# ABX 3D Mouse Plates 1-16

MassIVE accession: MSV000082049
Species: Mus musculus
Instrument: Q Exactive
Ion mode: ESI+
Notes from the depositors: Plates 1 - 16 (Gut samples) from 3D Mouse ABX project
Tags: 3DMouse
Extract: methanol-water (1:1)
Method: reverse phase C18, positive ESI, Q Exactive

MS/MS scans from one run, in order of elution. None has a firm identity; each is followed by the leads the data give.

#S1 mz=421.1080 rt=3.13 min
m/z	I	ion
70.0655	38	C4H8N+
72.0810	21	C4H10N+
84.0446	25	C4H6NO+
84.0810	10	C5H10N+
86.0966	28	C5H12N+
110.0715	7
120.0810	7	C8H10N+
122.0277	5	C3H8NO2S+
129.1024	11	C6H13N2O+
200.0713	7	C12H10NO2+
201.0391	7	C8H9O6+
203.0156	9	C11H7O2S+
229.0318	67	C13H9O2S+
246.0585	22	C13H12NO2S+
257.0275	5	C14H9O3S+
274.0530	10	C14H12NO3S+
275.0374	100	C14H11O4S+
292.0629	70	C14H14NO4S+
Identity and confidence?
C19H21N2O7S+; most likely C19H20N2O7S as [M+H]+. No structure assigned. (p = 0.83).
Chance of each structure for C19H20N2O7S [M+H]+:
- CC1=C(SCC(NC(=O)CCC(N)C(=O)O)C(=O)O)C(=O)c2ccccc2C1=O (in silico), p=0.15
- NC(CCC(=O)SCC(N=Cc1cc(O)c2ccccc2c1O)C(=O)O)C(=O)O (in silico), p=0.03
- NC(CCC(=O)NC(CSCC1=CC(=O)c2ccccc2C1=O)C(=O)O)C(=O)O (in silico), p=0.03
- something else, p=0.79

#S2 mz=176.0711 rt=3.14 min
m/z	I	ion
117.0335	5	C8H5O+
130.0652	100	C9H8N+
131.0684	4
145.0285	14	C9H5O2+
149.0598	2
176.0706	14	precursor
What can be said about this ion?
[M+H]+ of C10H9NO2; best candidate, uncertain: Indole-3-acetic acid, O=C(O)Cc1c[nH]c2ccccc12. Class: Indoles and derivatives. (p = 0.61).
Chance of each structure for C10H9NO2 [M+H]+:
- Indole-3-acetic acid, O=C(O)Cc1c[nH]c2ccccc12, p=0.61
- 1H-indol-3-ylmethyl formate, O=COCc1c[nH]c2ccccc12, p=0.04
- something else, p=0.35

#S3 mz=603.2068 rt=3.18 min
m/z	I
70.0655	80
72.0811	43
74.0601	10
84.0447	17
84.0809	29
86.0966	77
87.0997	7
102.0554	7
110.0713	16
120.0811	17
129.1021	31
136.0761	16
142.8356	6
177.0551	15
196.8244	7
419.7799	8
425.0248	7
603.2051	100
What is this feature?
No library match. No confident formula. Small ions: 136.0761 C8H10NO+, 120.0811 C8H10N+, 110.0713 C5H8N3+, 102.0554 C4H8NO2+, 86.0966 C5H12N+, 84.0809 C5H10N+, 84.0447 C4H6NO+, 74.0601 C3H8NO+, 72.0811 C4H10N+, 70.0655 C4H8N+. Often a marker: 136.0761 (tyrosine immonium), 120.0811 (phenylalanine immonium), 110.0713 (histidine immonium); isomers are possible.

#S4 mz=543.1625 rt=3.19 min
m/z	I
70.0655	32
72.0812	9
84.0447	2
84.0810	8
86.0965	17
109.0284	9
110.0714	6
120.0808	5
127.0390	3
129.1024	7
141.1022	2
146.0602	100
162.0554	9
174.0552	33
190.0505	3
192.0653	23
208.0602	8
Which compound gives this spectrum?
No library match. Tentative formulas, best first: C26H27N2O11+ (score 0.08, explains 94%). Small ions: 129.1024 C6H13N2O+, 110.0714 C5H8N3+, 86.0965 C5H12N+, 84.0810 C5H10N+, 72.0812 C4H10N+, 70.0655 C4H8N+. Often a marker: 86.0965 (leucine or isoleucine immonium), 70.0655 (proline immonium); isomers are possible.

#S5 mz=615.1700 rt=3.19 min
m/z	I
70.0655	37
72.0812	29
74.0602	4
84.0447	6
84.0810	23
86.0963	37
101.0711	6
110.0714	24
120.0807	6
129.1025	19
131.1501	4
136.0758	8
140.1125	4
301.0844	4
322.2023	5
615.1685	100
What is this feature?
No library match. No confident formula. Small ions: 136.0758 C8H10NO+, 129.1025 C6H13N2O+, 120.0807 C8H10N+, 110.0714 C5H8N3+, 101.0711 C4H9N2O+, 86.0963 C5H12N+, 84.0810 C5H10N+, 84.0447 C4H6NO+, 74.0602 C3H8NO+, 72.0812 C4H10N+, 70.0655 C4H8N+. Often a marker: 136.0758 (tyrosine immonium), 120.0807 (phenylalanine immonium), 110.0714 (histidine immonium); isomers are possible.

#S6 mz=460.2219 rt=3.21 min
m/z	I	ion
70.0653	39	C4H8N+
72.0811	13	C4H10N+
81.0090	5	C3HN2O+
84.0810	8	C5H10N+
86.0966	69	C5H12N+
110.0716	9	C5H8N3+
120.0807	11	C8H10N+
129.1020	12	C6H13N2O+
207.9633	7
232.0703	45	C9H11N3NaO3+
233.0746	6
284.7650	7
399.2429	7
444.6523	8
460.2186	100	precursor
What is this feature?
Ion formula probably C25H31N3NaO4+. (p = 0.85).
Chance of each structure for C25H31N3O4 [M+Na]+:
- Dicoumaroyl Spermidine, O=C(C=Cc1ccc(O)cc1)NCCCCNCCCNC(=O)C=Cc1ccc(O)cc1, p=0.14
- O=C1CC(c2ccc(O)cc2)NCCCN(C(=O)C=Cc2ccc(O)cc2)CCCCN1, p=0.13
- Lunarine, O=C1CCC23C=CC(=O)NCCCCNCCCNC(=O)C=Cc4ccc(c2c4)OC3C1, p=0.08
- something else, p=0.65

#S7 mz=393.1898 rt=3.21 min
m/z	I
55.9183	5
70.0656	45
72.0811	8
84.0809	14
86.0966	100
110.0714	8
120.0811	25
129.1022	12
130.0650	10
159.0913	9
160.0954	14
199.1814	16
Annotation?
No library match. No confident formula. Small ions: 159.0913 C10H11N2+, 130.0650 C9H8N+, 120.0811 C8H10N+, 110.0714 C5H8N3+, 86.0966 C5H12N+, 84.0809 C5H10N+, 72.0811 C4H10N+, 70.0656 C4H8N+. Often a marker: 120.0811 (phenylalanine immonium), 86.0966 (leucine or isoleucine immonium), 70.0656 (proline immonium); isomers are possible.

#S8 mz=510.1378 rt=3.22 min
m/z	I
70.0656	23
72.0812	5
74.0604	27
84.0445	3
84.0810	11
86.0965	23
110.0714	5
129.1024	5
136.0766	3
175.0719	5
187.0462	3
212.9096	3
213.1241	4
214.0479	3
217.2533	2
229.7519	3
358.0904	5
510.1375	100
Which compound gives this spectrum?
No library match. No confident formula. Small ions: 136.0766 C8H10NO+, 129.1024 C6H13N2O+, 110.0714 C5H8N3+, 86.0965 C5H12N+, 84.0810 C5H10N+, 84.0445 C4H6NO+, 74.0604 C3H8NO+, 72.0812 C4H10N+, 70.0656 C4H8N+. Often a marker: 110.0714 (histidine immonium), 86.0965 (leucine or isoleucine immonium), 84.0810 (lysine or pipecolate immonium); isomers are possible.

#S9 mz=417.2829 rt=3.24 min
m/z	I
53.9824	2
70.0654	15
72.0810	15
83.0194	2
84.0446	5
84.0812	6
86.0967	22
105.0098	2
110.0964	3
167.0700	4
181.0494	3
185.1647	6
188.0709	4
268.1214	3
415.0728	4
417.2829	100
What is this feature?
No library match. No confident formula. Small ions: 110.0964 C7H12N+, 86.0967 C5H12N+, 84.0812 C5H10N+, 84.0446 C4H6NO+, 72.0810 C4H10N+, 70.0654 C4H8N+. Often a marker: 86.0967 (leucine or isoleucine immonium), 84.0812 (lysine or pipecolate immonium), 84.0446 (glutamate or glutamine fragment); isomers are possible.

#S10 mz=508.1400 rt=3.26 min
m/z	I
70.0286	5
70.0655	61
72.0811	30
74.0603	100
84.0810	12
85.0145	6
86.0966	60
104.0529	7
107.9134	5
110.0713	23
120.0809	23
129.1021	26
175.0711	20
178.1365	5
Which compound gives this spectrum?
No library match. No confident formula. Small ions: 120.0809 C8H10N+, 110.0713 C5H8N3+, 86.0966 C5H12N+, 84.0810 C5H10N+, 74.0603 C3H8NO+, 72.0811 C4H10N+, 70.0655 C4H8N+, 70.0286 C3H4NO+. Often a marker: 120.0809 (phenylalanine immonium), 110.0713 (histidine immonium), 86.0966 (leucine or isoleucine immonium); isomers are possible.

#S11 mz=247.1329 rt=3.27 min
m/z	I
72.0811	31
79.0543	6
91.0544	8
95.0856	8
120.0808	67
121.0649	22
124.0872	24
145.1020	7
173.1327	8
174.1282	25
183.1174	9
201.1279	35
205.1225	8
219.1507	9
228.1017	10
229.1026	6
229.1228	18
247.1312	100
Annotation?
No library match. No confident formula. Precursor loses H2O to 229.1228, C2H2O to 205.1225, CH2O2 to 201.1279, CH2O2 + H2O to 183.1174. Small ions: 174.1282 C12H16N+, 173.1327 C13H17+, 145.1020 C11H13+, 124.0872 C6H10N3+, 121.0649 C8H9O+, 95.0856 C7H11+, 91.0544 C7H7+, 79.0543 C6H7+, 72.0811 C4H10N+.

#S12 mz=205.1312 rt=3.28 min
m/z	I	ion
91.0541	28	C7H7+
91.9310	7
117.0697	5	C9H9+
127.1588	5
178.1207	92	C9H17NNaO+
188.0712	11
205.1326	100	precursor
Identity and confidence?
Ion formula probably C10H18N2NaO+. (p = 0.50)

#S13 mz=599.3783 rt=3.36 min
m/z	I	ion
60.0447	8	C2H6NO+
70.0655	100	C4H8N+
72.0810	9	C4H10N+
81.0279	7
82.0718	6
84.0448	8	C4H6NO+
84.0808	23	C5H10N+
86.0967	90	C5H12N+
110.0714	25	C5H8N3+
120.0809	22	C8H10N+
129.1022	14	C6H13N2O+
143.1175	12	C7H15N2O+
170.2080	7
171.1133	8	C8H15N2O2+
183.1491	45	C10H19N2O+
211.1448	26	C11H19N2O2+
313.8058	6
316.1877	45	C14H26N3O5+
Annotation?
Ion formula probably C28H51N6O8+. Another ion of the same compound would help confirm this. (p = 0.60)

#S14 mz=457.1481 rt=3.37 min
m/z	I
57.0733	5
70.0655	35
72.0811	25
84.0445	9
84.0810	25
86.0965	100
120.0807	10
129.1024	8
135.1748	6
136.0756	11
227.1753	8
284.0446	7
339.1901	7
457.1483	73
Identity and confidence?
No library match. No confident formula. Small ions: 129.1024 C6H13N2O+, 120.0807 C8H10N+, 86.0965 C5H12N+, 84.0810 C5H10N+, 84.0445 C4H6NO+, 72.0811 C4H10N+, 70.0655 C4H8N+. Often a marker: 86.0965 (leucine or isoleucine immonium), 84.0810 (lysine or pipecolate immonium), 70.0655 (proline immonium); isomers are possible.

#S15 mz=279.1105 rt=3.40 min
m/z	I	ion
81.0702	3	C6H9+
86.0967	5	C5H12N+
97.8877	3
120.0809	13	C8H10N+
149.0233	3
279.1107	100	precursor
What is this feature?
C15H16N2NaO2+; most likely C15H16N2O2 as [M+Na]+. No structure assigned. Another ion of the same compound would help confirm this. (p = 0.79)

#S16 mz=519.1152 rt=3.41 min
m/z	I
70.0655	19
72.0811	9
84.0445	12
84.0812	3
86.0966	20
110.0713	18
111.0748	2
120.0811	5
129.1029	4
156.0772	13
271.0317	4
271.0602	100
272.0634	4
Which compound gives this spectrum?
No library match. No confident formula. Small ions: 110.0713 C5H8N3+, 86.0966 C5H12N+, 84.0445 C4H6NO+, 72.0811 C4H10N+, 70.0655 C4H8N+. Often a marker: 110.0713 (histidine immonium), 86.0966 (leucine or isoleucine immonium), 70.0655 (proline immonium); isomers are possible.

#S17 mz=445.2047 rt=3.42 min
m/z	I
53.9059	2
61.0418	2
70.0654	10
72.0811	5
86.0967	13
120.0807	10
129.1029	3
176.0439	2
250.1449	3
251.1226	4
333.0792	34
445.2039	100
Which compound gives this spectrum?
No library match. No confident formula. Small ions: 129.1029 C6H13N2O+, 120.0807 C8H10N+, 86.0967 C5H12N+, 72.0811 C4H10N+, 70.0654 C4H8N+. Often a marker: 120.0807 (phenylalanine immonium), 86.0967 (leucine or isoleucine immonium), 70.0654 (proline immonium); isomers are possible.

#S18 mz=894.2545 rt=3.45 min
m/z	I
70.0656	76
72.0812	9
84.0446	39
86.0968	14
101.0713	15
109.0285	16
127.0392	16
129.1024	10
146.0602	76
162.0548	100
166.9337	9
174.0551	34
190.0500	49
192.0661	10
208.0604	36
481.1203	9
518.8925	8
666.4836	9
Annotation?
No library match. No confident formula. Small ions: 129.1024 C6H13N2O+, 127.0392 C6H7O3+, 109.0285 C6H5O2+, 101.0713 C4H9N2O+, 86.0968 C5H12N+, 84.0446 C4H6NO+, 72.0812 C4H10N+, 70.0656 C4H8N+. Often a marker: 84.0446 (glutamate or glutamine fragment), 70.0656 (proline immonium); isomers are possible.

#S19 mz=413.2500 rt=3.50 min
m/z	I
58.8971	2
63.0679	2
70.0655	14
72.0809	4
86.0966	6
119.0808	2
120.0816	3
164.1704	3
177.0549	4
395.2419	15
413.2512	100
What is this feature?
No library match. No confident formula. Small ions: 120.0816 C8H10N+, 86.0966 C5H12N+, 72.0809 C4H10N+, 70.0655 C4H8N+. Often a marker: 120.0816 (phenylalanine immonium), 86.0966 (leucine or isoleucine immonium), 70.0655 (proline immonium); isomers are possible.

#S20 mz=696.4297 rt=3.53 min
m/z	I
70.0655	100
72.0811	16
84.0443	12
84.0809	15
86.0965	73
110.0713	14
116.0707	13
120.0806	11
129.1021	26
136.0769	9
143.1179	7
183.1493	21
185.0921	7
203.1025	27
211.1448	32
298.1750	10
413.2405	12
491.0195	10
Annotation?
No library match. No confident formula. Small ions: 120.0806 C8H10N+, 116.0707 C5H10NO2+, 110.0713 C5H8N3+, 86.0965 C5H12N+, 84.0809 C5H10N+, 84.0443 C4H6NO+, 72.0811 C4H10N+, 70.0655 C4H8N+. Often a marker: 86.0965 (leucine or isoleucine immonium), 84.0809 (lysine or pipecolate immonium), 70.0655 (proline immonium); isomers are possible.

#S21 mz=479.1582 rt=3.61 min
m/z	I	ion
70.0655	58	C4H8N+
84.0812	7	C5H10N+
86.0966	24	C5H12N+
99.0312	6	C2H8KN2+
120.0811	7	C8H10N+
147.0767	9	C5H11N2O3+
217.1352	19	C13H22K+
218.1374	6
245.1277	8
479.1594	100	precursor
What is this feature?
[M+K]+ of C24H28N2O6; best candidate, uncertain: Diferuloyl putrescine, COc1cc(C=CC(=O)NCCCCNC(=O)C=Cc2ccc(O)c(OC)c2)ccc1O. Another ion of the same compound would help confirm this. (p = 0.66)

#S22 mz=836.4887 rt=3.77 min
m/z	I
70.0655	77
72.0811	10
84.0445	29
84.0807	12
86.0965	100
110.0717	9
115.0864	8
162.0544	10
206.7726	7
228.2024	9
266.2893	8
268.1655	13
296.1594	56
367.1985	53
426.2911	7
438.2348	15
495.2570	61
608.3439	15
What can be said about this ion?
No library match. No confident formula. Small ions: 115.0864 C5H11N2O+, 86.0965 C5H12N+, 84.0807 C5H10N+, 84.0445 C4H6NO+, 72.0811 C4H10N+, 70.0655 C4H8N+. Often a marker: 86.0965 (leucine or isoleucine immonium), 84.0445 (glutamate or glutamine fragment), 70.0655 (proline immonium); isomers are possible.

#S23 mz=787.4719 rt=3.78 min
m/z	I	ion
70.0655	100	C4H8N+
72.0812	21	C4H10N+
84.0446	8	C4H6NO+
84.0809	20	C5H10N+
86.0966	76	C5H12N+
101.0712	5	C4H9N2O+
110.0717	7	C5H8N3+
120.0809	7	C8H10N+
129.1021	14	C6H13N2O+
183.1495	86	C10H19N2O+
186.0892	6
211.1446	56	C11H19N2O2+
228.1350	15	C10H18N3O3+
254.1508	5	C12H20N3O3+
271.1760	15	C12H23N4O3+
299.1722	7
368.2285	5
493.3607	6
What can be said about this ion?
C39H63N8O9+; most likely C39H62N8O9 as [M+H]+. No structure assigned. This scan alone may not settle the call. (p = 0.88)

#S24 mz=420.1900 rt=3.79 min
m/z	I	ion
74.0826	3
84.0446	23	C4H6NO+
86.0969	4	C5H12N+
101.0711	27	C4H9N2O+
120.0810	13	C8H10N+
136.0759	100	C8H10NO+
137.0783	3
147.0444	5	C9H7O2+
181.0973	32	C9H13N2O2+
274.1147	4
275.1030	6	C14H15N2O4+
281.2277	4
285.3542	3
292.1289	19	C14H18N3O4+
What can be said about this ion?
Ion formula probably C19H26N5O6+. (p = 0.60)

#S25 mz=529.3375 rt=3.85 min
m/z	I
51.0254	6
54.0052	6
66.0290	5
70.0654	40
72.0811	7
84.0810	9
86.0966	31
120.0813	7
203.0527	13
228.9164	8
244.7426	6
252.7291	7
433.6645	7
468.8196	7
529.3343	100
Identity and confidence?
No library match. No confident formula. Small ions: 120.0813 C8H10N+, 86.0966 C5H12N+, 84.0810 C5H10N+, 72.0811 C4H10N+, 70.0654 C4H8N+. Often a marker: 120.0813 (phenylalanine immonium), 86.0966 (leucine or isoleucine immonium), 84.0810 (lysine or pipecolate immonium); isomers are possible.
